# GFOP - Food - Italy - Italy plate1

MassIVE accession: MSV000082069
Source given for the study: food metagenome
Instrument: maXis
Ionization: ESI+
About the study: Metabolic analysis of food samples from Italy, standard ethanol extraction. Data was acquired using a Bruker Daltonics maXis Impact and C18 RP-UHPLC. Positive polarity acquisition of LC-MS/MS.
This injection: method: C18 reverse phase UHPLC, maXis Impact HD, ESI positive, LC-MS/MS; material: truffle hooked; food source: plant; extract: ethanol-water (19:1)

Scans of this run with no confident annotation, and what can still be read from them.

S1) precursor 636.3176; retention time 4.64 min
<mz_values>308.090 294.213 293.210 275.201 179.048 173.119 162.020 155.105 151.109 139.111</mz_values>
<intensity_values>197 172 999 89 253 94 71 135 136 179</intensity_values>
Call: C28H50N3O11S+; most likely C28H49N3O11S as [M+H]+. No structure assigned. Class: Carboxylic acids and derivatives.
Peak assignments: 293.210 C18H29O3+; 151.109 C5H15N2O3+; 139.111 C9H15O+

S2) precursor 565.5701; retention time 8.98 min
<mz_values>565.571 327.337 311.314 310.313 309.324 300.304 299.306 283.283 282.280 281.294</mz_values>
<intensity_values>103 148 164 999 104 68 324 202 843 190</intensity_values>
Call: C36H73N2O2+; most likely C36H72N2O2 as [M+H]+. No structure assigned. Class: Fatty Acyls.
Candidates for C36H72N2O2 [M+H]+, with the chance of each: N-[2-(hexadecanoylamino)ethyl]octadecanamide, CCCCCCCCCCCCCCCCCC(=O)NCCNC(=O)CCCCCCCCCCCCCCC 59%; something else 41%
Peak assignments: 565.571 C36H73N2O2+ precursor; 327.337 C20H43N2O+; 309.324 C20H41N2+; 299.306 C18H39N2O+; 282.280 C18H36NO+; 281.294 C18H37N2+

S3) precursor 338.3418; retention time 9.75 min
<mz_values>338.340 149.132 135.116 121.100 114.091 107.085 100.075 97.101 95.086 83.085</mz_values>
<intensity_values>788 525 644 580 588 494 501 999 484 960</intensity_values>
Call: C22H44NO+; most likely C22H43NO as [M+H]+. No structure assigned. Class: Fatty Acyls.
Peak assignments: 338.340 C22H44NO+ precursor; 149.132 C11H17+; 135.116 C10H15+; 121.100 C9H13+; 114.091 C6H12NO+; 107.085 C8H11+; 100.075 C5H10NO+; 97.101 C7H13+; 95.086 C7H11+; 83.085 C6H11+

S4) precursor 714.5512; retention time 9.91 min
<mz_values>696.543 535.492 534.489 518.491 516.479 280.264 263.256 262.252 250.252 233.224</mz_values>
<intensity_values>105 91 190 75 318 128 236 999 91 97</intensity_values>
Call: A weak lead: HexCer 34:2;O3, C40H75NO9, [M+H]+.
Peak assignments: 696.543 C40H74NO8+ (H2O lost); 534.489 C34H64NO3+; 518.491 C34H64NO2+; 516.479 C34H62NO2+; 280.264 C18H34NO+; 262.252 C18H32N+; 250.252 C17H32N+; 233.224 C17H29+

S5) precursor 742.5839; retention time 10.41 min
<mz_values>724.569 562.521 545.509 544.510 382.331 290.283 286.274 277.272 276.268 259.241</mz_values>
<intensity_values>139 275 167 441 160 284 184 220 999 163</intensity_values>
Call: C42H80NO9+; most likely C42H79NO9 as [M+H]+. No structure assigned.
Peak assignments: 724.569 C42H78NO8+ (H2O lost); 562.521 C36H68NO3+; 544.510 C36H66NO2+; 382.331 C23H44NO3+; 290.283 C20H36N+; 286.274 C17H36NO2+; 276.268 C19H34N+; 259.241 C19H31+

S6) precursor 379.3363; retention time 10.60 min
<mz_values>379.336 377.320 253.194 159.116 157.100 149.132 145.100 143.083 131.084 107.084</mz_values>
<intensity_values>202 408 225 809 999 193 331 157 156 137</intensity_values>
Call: C28H43+; most likely C28H46O2 as [M+H-2H2O]+. No structure assigned. Class: Steroids and steroid derivatives.
Peak assignments: 379.336 C28H43+ precursor; 253.194 C19H25+; 159.116 C12H15+; 157.100 C12H13+; 149.132 C11H17+; 145.100 C11H13+; 131.084 C10H11+; 107.084 C8H11+

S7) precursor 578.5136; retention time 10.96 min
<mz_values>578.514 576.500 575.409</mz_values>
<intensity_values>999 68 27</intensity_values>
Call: The ion is C34H69NNaO4+. This ion alone may not settle the call.

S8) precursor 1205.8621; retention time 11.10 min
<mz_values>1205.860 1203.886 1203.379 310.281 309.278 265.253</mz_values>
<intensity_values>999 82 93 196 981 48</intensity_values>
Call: Tentative composition C61H113N12O12+.
Candidates for C61H109N11O12 [M+NH4]+, with the chance of each: Cyclosporin B, CC=CCC(C)C(O)C1C(=O)NC(C)C(=O)N(C)CC(=O)N(C)C(CC(C)C)C(=O)NC(C(C)C)C(=O)N(C)C(CC(C)C)C(=O)NC(C)C(=O)NC(C)C(=O)N(C)C(CC(C)C)C(=O)N(C)C(CC(C)C)C(=O)N(C)C(C(C)C)C(=O)N1C 21%; cyclosporin A metabolite M21, CC=CCC(C)C(O)C1C(=O)NC(CC)C(=O)N(C)CC(=O)NC(CC(C)C)C(=O)NC(C(C)C)C(=O)N(C)C(CC(C)C)C(=O)NC(C)C(=O)NC(C)C(=O)N(C)C(CC(C)C)C(=O)N(C)C(CC(C)C)C(=O)N(C)C(C(C)C)C(=O)N1C 7%; Cyclosporin E, CC=CCC(C)C(O)C1C(=O)NC(CC)C(=O)N(C)CC(=O)N(C)C(CC(C)C)C(=O)NC(C(C)C)C(=O)N(C)C(CC(C)C)C(=O)NC(C)C(=O)NC(C)C(=O)N(C)C(CC(C)C)C(=O)N(C)C(CC(C)C)C(=O)NC(C(C)C)C(=O)N1C 5%; CC=CCC(C)C(O)C1C(=O)NC(CC)C(=O)N(C)CC(=O)N(C)C(CC(C)C)C(=O)NC(C(C)C)C(=O)N(C)C(CC(C)C)C(=O)NCC(=O)NC(C)C(=O)N(C)C(CC(C)C)C(=O)N(C)C(CC(C)C)C(=O)N(C)C(C(C)C)C(=O)N1C 5%; CCC1NC(=O)C(C(C)C(C)CC=O)N(C)C(=O)C(C(C)C)N(C)C(=O)C(CC(C)C)N(C)C(=O)C(CC(C)C)N(C)C(=O)C(C)NC(=O)C(C)NC(=O)C(CC(C)C)N(C)C(=O)C(C(C)C)NC(=O)C(CC(C)C)N(C)C(=O)CN(C)C1=O 4%; something else 58%
Peak assignments: 1205.860 C61H113N12O12+ precursor; 309.278 C20H37O2+; 265.253 C18H33O+

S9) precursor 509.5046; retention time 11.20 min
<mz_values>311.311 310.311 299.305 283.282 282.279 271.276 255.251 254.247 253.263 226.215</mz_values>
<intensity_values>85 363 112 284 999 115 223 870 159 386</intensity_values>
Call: Tentatively N-[2-(tetradecanoylamino)ethyl]hexadecanamide, CCCCCCCCCCCCCCCC(=O)NCCNC(=O)CCCCCCCCCCCCC or a related isomer (C32H64N2O2, [M+H]+). Class: Fatty Acyls.
Candidates for C32H64N2O2 [M+H]+, with the chance of each: N-[2-(tetradecanoylamino)ethyl]hexadecanamide, CCCCCCCCCCCCCCCC(=O)NCCNC(=O)CCCCCCCCCCCCC 50%; something else 50%
Peak assignments: 310.311 C20H40NO+; 299.305 C18H39N2O+; 282.279 C18H36NO+; 271.276 C16H35N2O+; 254.247 C16H32NO+; 253.263 C16H33N2+; 226.215 C14H28NO+

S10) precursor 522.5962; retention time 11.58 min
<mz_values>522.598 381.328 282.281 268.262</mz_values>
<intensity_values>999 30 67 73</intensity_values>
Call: The ion is C36H76N+.

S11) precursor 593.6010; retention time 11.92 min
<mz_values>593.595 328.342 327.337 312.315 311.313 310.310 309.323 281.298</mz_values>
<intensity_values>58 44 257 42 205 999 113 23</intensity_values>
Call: Likely CCCCCCCCCCCCCCCCCC(=O)NCCNC(=O)CCCCCCCCCCCCCCCCC or a close isomer (C38H76N2O2, [M+H]+). Class: Fatty Acyls.
Candidates for C38H76N2O2 [M+H]+, with the chance of each: CCCCCCCCCCCCCCCCCC(=O)NCCNC(=O)CCCCCCCCCCCCCCCCC 75%; something else 25%
Peak assignments: 593.595 C38H77N2O2+ precursor; 327.337 C20H43N2O+; 310.310 C20H40NO+

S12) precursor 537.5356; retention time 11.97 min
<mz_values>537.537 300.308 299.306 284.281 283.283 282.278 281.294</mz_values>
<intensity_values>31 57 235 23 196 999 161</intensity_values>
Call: Tentatively N-[2-(hexadecanoylamino)ethyl]hexadecanamide, CCCCCCCCCCCCCCCC(=O)NCCNC(=O)CCCCCCCCCCCCCCC or a related isomer (C34H68N2O2, [M+H]+). Class: Fatty Acyls.
Candidates for C34H68N2O2 [M+H]+, with the chance of each: N-[2-(hexadecanoylamino)ethyl]hexadecanamide, CCCCCCCCCCCCCCCC(=O)NCCNC(=O)CCCCCCCCCCCCCCC 68%; something else 32%
Peak assignments: 537.537 C34H69N2O2+ precursor; 299.306 C18H39N2O+; 282.278 C18H36NO+; 281.294 C18H37N2+

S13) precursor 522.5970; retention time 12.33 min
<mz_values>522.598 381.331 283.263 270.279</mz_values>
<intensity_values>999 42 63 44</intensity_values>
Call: Tentative composition C36H76N+. A better scan would help confirm this.

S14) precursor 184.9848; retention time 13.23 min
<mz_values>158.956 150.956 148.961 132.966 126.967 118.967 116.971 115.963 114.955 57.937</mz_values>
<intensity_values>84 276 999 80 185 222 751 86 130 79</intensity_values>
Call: Reads as inorganic or metal-containing ion.

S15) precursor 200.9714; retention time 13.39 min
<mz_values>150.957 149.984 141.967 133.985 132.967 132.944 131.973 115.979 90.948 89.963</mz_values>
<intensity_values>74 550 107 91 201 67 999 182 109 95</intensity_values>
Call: Reads as inorganic or metal-containing ion.

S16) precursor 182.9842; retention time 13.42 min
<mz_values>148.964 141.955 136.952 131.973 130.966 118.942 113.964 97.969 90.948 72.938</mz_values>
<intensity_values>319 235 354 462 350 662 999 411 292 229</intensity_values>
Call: Reads as inorganic or metal-containing ion.

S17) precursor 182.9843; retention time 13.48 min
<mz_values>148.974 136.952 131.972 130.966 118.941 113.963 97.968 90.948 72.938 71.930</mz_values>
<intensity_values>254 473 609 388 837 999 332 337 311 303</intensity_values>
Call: Reads as inorganic or metal-containing ion.

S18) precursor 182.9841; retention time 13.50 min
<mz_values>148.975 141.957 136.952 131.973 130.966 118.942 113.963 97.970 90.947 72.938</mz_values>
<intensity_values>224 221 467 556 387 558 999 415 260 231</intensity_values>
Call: Reads as inorganic or metal-containing ion.
